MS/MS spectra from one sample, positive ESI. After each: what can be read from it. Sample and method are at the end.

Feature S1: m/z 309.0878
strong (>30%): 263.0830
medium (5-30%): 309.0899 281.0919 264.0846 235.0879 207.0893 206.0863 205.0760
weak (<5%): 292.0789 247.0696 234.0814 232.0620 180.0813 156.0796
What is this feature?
Likely Flazin, O=C(O)c1cc2c([nH]c3ccccc32)c(-c2ccc(CO)o2)n1 (C17H12N2O4, [M+H]+). Confidence 0.81. RT 4.4 min.
Candidates for C17H12N2O4 [M+H]+, with the chance of each: Flazin, O=C(O)c1cc2c([nH]c3ccccc32)c(-c2ccc(CO)o2)n1 81%; something else 19%
Peak formulas, by exact mass: 309.0899 = C17H13N2O4+ precursor; 281.0919 = C16H13N2O3+; 263.0830 = C16H11N2O2+; 235.0879 = C15H11N2O+; 206.0863 = C14H10N2+•; 205.0760 = C14H9N2+

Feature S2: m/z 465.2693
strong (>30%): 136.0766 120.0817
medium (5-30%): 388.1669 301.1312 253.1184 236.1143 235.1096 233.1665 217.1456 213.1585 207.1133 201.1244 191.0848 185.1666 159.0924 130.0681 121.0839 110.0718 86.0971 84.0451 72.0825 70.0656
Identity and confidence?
Fragments with one fitting formula: 159.0924 C10H11N2+, 120.0817 C8H10N+, 86.0971 C5H12N+, 84.0451 C4H6NO+, 70.0656 C4H8N+. Commonly read as 159.0924 (tryptophan immonium), 120.0817 (phenylalanine immonium), 86.0971 (leucine or isoleucine immonium), though other structures fit. Formula: undetermined. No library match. RT 3.5 min.

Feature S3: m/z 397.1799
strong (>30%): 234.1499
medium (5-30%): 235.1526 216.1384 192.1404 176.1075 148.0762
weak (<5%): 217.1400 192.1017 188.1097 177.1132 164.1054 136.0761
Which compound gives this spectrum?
Tentative composition C19H29N2O5S+. Confidence 0.56. RT 4.0 min.
Peak formulas, by exact mass: 234.1499 = C14H20NO2+; 216.1384 = C14H18NO+; 192.1404 = C12H18NO+; 176.1075 = C11H14NO+; 148.0762 = C9H10NO+

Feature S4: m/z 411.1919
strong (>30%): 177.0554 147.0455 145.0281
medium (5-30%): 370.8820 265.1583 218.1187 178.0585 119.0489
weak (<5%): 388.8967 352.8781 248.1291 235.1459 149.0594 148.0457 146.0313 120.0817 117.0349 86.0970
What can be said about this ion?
Likely COc1cc(C=CC(=O)NCCCCNC(=O)C=Cc2ccc(O)cc2)ccc1O (C23H26N2O5, [M+H]+). Confidence 0.72. RT 4.3 min.
Candidates for C23H26N2O5 [M+H]+, with the chance of each: COc1cc(C=CC(=O)NCCCCNC(=O)C=Cc2ccc(O)cc2)ccc1O 72%; Coumaroyl feruloylputrescine, COc1cc(C=CC(=O)N(CCCCN)C(=O)C=Cc2ccc(O)cc2)ccc1O 4%; something else 24%
Peak formulas, by exact mass: 265.1583 = C19H21O+; 235.1459 = C13H19N2O2+ from *NCCCCNC(=O)C=Cc1ccc(O)cc1; 218.1187 = C13H16NO2+ from *CCCCNC(=O)C=Cc1ccc(O)cc1; 177.0554 = C10H9O3+ feruloyl acylium; 149.0594 = C9H9O2+; 147.0455 = C9H7O2+ coumaroyl acylium; 145.0281 = C9H5O2+; 119.0489 = C8H7O+ from *C=Cc1ccc(O)cc1

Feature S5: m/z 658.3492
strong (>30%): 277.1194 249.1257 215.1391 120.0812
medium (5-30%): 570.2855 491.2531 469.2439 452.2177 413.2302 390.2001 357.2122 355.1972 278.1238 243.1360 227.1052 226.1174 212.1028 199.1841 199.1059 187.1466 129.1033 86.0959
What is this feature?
Fragments with one fitting formula: 120.0812 C8H10N+, 86.0959 C5H12N+. Commonly read as 120.0812 (phenylalanine immonium), 86.0959 (leucine or isoleucine immonium), though other structures fit. Formula: undetermined. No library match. RT 3.6 min.

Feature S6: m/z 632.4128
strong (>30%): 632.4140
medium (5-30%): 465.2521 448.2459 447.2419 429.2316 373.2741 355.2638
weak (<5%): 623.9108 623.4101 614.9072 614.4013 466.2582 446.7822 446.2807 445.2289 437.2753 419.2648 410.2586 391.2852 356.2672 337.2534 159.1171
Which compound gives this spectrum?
Fragments with one fitting formula: 159.1171 C12H15+. Formula: undetermined. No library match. RT 5.2 min.

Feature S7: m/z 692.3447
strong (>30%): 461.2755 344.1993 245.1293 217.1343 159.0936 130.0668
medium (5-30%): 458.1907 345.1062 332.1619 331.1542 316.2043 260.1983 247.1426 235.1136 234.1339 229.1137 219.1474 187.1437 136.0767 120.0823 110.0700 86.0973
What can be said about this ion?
Fragments with one fitting formula: 130.0668 C9H8N+, 120.0823 C8H10N+, 86.0973 C5H12N+. Commonly read as 130.0668 (indole methylene), 120.0823 (phenylalanine immonium), 86.0973 (leucine or isoleucine immonium), though other structures fit. Formula: undetermined. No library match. RT 4.1 min.

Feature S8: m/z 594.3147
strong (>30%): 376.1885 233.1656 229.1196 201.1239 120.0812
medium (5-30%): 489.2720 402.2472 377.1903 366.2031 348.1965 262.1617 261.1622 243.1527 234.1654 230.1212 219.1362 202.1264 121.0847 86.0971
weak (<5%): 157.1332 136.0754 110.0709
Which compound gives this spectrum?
Tentatively CC(C)CC(NC(=O)C(NC(=O)C(N)CCC(=O)O)C(C)C)C(=O)NC(Cc1ccccc1)C(=O)NC(CO)C(=O)O or a related isomer (C28H43N5O9, [M+H]+). Confidence 0.53. RT 3.8 min.
Peak formulas, by exact mass: 489.2720 = C25H37N4O6+; 376.1885 = C19H26N3O5+; 366.2031 = C18H28N3O5+; 262.1617 = C19H20N+; 261.1622 = C15H21N2O2+; 233.1656 = C14H21N2O+; 229.1196 = C10H17N2O4+; 219.1362 = C9H19N2O4+; 201.1239 = C9H17N2O3+; 136.0754 = C8H10NO+; 120.0812 = C8H10N+; 110.0709 = C5H8N3+; 86.0971 = C5H12N+

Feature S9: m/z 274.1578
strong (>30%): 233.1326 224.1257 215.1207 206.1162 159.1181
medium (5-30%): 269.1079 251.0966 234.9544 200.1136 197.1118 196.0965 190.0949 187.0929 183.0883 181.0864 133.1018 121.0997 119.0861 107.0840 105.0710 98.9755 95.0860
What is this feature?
Fragments with one fitting formula: 159.1181 C12H15+, 133.1018 C10H13+, 119.0861 C9H11+, 105.0710 C8H9+, 95.0860 C7H11+. Formula: undetermined. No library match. RT 5.3 min.

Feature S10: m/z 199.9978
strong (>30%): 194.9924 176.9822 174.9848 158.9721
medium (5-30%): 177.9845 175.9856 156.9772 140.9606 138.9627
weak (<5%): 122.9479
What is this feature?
Reads as inorganic or metal-containing ion. Confidence 0.80. RT 4.7 min.

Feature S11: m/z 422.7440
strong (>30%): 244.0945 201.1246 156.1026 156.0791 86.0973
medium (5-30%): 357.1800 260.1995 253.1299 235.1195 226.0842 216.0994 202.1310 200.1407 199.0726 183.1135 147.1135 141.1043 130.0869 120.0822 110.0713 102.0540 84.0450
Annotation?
Fragments with one fitting formula: 120.0822 C8H10N+, 86.0973 C5H12N+, 84.0450 C4H6NO+. Commonly read as 120.0822 (phenylalanine immonium), 86.0973 (leucine or isoleucine immonium), though other structures fit. Formula: undetermined. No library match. RT 3.6 min.

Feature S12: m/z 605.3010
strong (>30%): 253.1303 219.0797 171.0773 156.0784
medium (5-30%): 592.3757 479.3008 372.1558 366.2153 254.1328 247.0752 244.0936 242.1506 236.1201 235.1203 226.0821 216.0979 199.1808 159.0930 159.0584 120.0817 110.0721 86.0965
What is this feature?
Fragments with one fitting formula: 120.0817 C8H10N+, 86.0965 C5H12N+. Commonly read as 86.0965 (leucine or isoleucine immonium), though other structures fit. Formula: undetermined. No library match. RT 3.9 min.

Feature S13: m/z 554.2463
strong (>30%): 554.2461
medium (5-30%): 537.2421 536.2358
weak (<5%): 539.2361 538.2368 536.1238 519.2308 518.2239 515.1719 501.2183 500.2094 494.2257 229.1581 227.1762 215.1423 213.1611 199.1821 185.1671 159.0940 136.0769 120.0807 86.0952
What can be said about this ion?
Precursor loses H2O to 536.2358, 2 H2O to 518.2239. Fragments with one fitting formula: 136.0769 C8H10NO+. Formula: undetermined. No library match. RT 4.3 min.

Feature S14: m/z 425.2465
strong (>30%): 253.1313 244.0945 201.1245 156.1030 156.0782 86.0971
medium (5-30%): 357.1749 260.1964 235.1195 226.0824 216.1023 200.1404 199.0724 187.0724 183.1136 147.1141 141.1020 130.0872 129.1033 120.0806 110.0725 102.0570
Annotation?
Fragments with one fitting formula: 86.0971 C5H12N+. Commonly read as 86.0971 (leucine or isoleucine immonium), though other structures fit. Formula: undetermined. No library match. RT 3.7 min.

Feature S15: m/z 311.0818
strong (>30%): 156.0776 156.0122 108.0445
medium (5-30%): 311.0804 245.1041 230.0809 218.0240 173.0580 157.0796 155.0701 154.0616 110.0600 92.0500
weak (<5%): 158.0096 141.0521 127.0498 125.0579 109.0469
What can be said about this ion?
Likely Sulfadimethoxine, COc1cc(NS(=O)(=O)c2ccc(N)cc2)nc(OC)n1 (C12H14N4O4S, [M+H]+). Confidence 0.79. RT 4.2 min.
Candidates for C12H14N4O4S [M+H]+, with the chance of each: Sulfadimethoxine, COc1cc(NS(=O)(=O)c2ccc(N)cc2)nc(OC)n1 79%; sulphamoprine, COc1cc(OC)nc(NS(=O)(=O)c2ccc(N)cc2)n1 9%; Sulfadoxine, COc1ncnc(NS(=O)(=O)c2ccc(N)cc2)c1OC 5%; something else 7%
Peak formulas, by exact mass: 311.0804 = C12H15N4O4S+ precursor; 245.1041 = C12H13N4O2+; 218.0240 = C6H8N3O4S+ from *S(=O)(=O)Nc1cc(OC)nc(OC)n1; 156.0776 = C6H10N3O2+ from *Nc1cc(OC)nc(OC)n1; 156.0122 = C6H6NO2S+ from *S(=O)(=O)c1ccc(N)cc1; 155.0701 = C8H11O3+; 154.0616 = C6H8N3O2+ from *Nc1cc(OC)nc(OC)n1; 127.0498 = C5H7N2O2+; 110.0600 = C6H8NO+; 108.0445 = C6H6NO+; 92.0500 = C6H6N+ from *c1ccc(N)cc1

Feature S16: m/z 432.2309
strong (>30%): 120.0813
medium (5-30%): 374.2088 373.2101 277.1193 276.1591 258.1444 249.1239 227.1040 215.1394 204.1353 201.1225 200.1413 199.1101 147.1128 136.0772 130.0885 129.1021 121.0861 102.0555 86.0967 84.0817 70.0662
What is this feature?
Fragments with one fitting formula: 147.1128 C6H15N2O2+, 136.0772 C8H10NO+, 120.0813 C8H10N+, 102.0555 C4H8NO2+, 86.0967 C5H12N+, 84.0817 C5H10N+, 70.0662 C4H8N+. Commonly read as 120.0813 (phenylalanine immonium), 86.0967 (leucine or isoleucine immonium), though other structures fit. Formula: undetermined. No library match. RT 3.3 min.

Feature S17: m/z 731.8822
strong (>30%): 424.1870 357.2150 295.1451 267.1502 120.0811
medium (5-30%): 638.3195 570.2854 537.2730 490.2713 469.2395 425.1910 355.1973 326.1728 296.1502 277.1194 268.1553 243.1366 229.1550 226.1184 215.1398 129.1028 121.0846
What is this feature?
Fragments with one fitting formula: 120.0811 C8H10N+. Commonly read as 120.0811 (phenylalanine immonium), though other structures fit. Formula: undetermined. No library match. RT 3.9 min.

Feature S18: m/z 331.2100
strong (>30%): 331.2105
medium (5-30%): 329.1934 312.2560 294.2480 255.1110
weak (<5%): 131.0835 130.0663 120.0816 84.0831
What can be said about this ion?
Fragments with one fitting formula: 130.0663 C9H8N+, 120.0816 C8H10N+. Commonly read as 130.0663 (indole methylene), 120.0816 (phenylalanine immonium), though other structures fit. Formula: undetermined. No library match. RT 4.1 min.

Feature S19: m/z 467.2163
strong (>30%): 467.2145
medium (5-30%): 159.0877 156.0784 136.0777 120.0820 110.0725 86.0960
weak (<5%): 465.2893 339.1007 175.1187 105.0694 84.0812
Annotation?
[M+Na]+ of C24H32N2O6; best candidate, uncertain: JBIR-94, COc1cc(CCC(=O)NCCCCNC(=O)CCc2ccc(O)c(OC)c2)ccc1O. This ion alone may not settle the call. Confidence 0.51. RT 4.0 min.
Peak formulas, by exact mass: 467.2145 = C24H32N2NaO6+ precursor; 156.0784 = C9H11NNa+; 120.0820 = C8H10N+; 105.0694 = C8H9+; 86.0960 = C5H12N+; 84.0812 = C5H10N+

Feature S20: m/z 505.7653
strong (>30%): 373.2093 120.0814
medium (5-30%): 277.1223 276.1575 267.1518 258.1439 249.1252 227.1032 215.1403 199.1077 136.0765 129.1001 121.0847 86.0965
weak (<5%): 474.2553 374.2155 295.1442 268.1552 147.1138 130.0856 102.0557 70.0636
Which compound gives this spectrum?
Fragments with one fitting formula: 120.0814 C8H10N+, 86.0965 C5H12N+. Commonly read as 120.0814 (phenylalanine immonium), though other structures fit. Formula: undetermined. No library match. RT 3.7 min.

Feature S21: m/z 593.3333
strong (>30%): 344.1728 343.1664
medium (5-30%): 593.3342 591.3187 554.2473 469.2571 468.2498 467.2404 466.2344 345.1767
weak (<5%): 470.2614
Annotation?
Ion C33H45N4O6+, likely [M+H]+ of C33H44N4O6; structure open. Confidence 0.88. RT 4.4 min.
Candidates for C33H44N4O6 [M+H]+, with the chance of each: CCC1=C(C)C(=O)NC1CC1=NC(=Cc2[nH]c(CC3NC(=O)C(CC)C3C)c(C)c2CCC(=O)O)C(CCC(=O)O)=C1C (in silico) 12%; CCC=C(C)C(Cc1[nH]c(C=C2N=C(CC3NC(=O)C(C)=C3CC)C(C)=C2CCC(=O)O)c(CCC(=O)O)c1C)NC=O 4%; something else 84%
Peak formulas, by exact mass: 593.3342 = C33H45N4O6+ precursor; 469.2571 = C28H37O6+; 468.2498 = C26H34N3O5+; 466.2344 = C26H32N3O5+; 343.1664 = C19H23N2O4+

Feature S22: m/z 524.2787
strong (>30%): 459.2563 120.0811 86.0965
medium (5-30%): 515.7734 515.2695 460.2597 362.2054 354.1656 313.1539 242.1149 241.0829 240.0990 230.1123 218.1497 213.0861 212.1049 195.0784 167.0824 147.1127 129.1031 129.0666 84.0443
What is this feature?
Fragments with one fitting formula: 147.1127 C6H15N2O2+, 120.0811 C8H10N+, 86.0965 C5H12N+, 84.0443 C4H6NO+. Commonly read as 120.0811 (phenylalanine immonium), 86.0965 (leucine or isoleucine immonium), 84.0443 (glutamate or glutamine fragment), though other structures fit. Formula: undetermined. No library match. RT 3.4 min.

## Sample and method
Sample origin: Mus musculus
Instrument: maXis
Preparation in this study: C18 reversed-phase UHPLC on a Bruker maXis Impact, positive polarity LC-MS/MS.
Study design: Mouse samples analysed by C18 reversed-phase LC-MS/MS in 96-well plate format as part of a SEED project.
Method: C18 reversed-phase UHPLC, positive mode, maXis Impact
Title: SEED - select analysis files
Tags: SEED
